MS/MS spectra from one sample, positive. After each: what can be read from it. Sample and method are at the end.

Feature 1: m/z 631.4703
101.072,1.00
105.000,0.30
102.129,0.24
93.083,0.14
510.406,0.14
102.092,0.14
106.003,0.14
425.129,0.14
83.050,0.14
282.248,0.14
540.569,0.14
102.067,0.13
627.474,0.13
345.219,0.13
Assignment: Low-mass fragments fit 102.129 C6H16N+, 101.072 C4H9N2O+, 83.050 C5H7O+. Observed at 10.9 min.

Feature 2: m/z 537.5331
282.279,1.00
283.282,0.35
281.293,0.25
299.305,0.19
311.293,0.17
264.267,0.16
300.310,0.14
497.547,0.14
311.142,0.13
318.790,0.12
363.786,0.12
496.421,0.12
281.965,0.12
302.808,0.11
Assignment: Best ion formula, uncertain: C34H69N2O2+. This scan alone may not settle the call. Observed at 11.0 min.

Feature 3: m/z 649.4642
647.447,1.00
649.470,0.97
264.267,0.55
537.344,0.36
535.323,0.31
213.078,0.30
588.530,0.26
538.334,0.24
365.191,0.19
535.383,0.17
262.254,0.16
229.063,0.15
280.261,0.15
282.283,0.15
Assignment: Best ion formula, uncertain: C36H66NaO8+. This ion alone may not settle the call. Observed at 11.1 min.

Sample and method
Study organism: Homo sapiens
Instrument: maXis
Preparation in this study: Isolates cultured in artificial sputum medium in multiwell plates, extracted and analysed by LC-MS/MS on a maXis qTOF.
Material: culture
Medium: artificial sputum medium
Study: CF Strains ASM Media
Repository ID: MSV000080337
